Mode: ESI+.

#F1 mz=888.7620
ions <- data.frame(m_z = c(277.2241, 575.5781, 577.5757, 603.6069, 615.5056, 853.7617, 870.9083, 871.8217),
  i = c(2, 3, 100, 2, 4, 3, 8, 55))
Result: Composition C55H102NO7+; not identified further. This scan alone may not settle the call. Retention 1611 s.

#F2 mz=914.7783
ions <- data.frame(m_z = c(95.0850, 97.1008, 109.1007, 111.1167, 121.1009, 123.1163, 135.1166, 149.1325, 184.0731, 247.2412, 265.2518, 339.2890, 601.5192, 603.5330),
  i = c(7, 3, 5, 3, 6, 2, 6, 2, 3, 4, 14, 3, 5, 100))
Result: Tentative composition C57H104NO7+. Retention 1610 s.
Assigned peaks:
95.0850 = C7H11+
109.1007 = C8H13+
121.1009 = C9H13+
135.1166 = C10H15+
247.2412 = C18H31+
265.2518 = C18H33O+
601.5192 = C39H69O4+
603.5330 = C39H71O4+

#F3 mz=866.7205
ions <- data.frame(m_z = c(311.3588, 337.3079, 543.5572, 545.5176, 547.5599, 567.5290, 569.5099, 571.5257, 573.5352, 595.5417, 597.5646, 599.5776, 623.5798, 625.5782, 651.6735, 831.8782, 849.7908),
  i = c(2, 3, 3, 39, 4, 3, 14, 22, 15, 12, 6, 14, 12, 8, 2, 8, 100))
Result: Tentative composition C55H96NO6+. Retention 1566 s.

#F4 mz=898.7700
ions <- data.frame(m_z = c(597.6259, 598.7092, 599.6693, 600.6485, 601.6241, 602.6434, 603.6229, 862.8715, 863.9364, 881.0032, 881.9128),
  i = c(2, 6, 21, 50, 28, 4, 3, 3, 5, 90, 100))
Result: Tentative composition C57H102NO6+. What was isolated is the M+2 isotope of that ion. Retention 1613 s.

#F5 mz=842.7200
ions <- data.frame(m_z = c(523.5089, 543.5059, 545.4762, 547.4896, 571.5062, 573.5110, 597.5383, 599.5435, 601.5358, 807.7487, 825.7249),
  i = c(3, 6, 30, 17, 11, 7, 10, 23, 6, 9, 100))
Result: Composition C53H96NO6+; not identified further. This scan alone may not settle the call. Retention 1579 s.

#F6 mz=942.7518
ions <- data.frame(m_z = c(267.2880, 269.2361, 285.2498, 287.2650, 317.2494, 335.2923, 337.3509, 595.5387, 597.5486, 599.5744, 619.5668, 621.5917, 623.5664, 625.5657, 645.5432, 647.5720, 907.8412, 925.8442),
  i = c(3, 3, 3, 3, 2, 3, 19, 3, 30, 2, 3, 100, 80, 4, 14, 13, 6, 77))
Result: Composition C61H100NO6+; not identified further. This scan alone may not settle the call. Retention 1569 s.

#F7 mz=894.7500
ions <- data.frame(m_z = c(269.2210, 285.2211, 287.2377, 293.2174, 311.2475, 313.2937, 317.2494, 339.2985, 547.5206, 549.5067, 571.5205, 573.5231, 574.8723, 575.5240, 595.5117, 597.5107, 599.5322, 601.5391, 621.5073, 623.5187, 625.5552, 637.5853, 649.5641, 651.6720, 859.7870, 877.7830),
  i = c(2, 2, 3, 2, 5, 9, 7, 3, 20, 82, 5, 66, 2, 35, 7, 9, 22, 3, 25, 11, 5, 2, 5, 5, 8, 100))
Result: Tentative composition C57H100NO6+. Retention 1615 s.

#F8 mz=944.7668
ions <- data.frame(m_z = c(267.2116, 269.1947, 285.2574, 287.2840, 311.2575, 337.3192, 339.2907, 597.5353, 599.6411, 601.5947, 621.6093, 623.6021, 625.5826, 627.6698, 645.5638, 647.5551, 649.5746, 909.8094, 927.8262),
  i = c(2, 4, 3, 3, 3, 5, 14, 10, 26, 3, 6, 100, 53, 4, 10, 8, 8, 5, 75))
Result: Tentative composition C61H102NO6+. Retention 1603 s.

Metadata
Organism or sample type: Homo sapiens
Instrument: LTQ Velos ETD
Run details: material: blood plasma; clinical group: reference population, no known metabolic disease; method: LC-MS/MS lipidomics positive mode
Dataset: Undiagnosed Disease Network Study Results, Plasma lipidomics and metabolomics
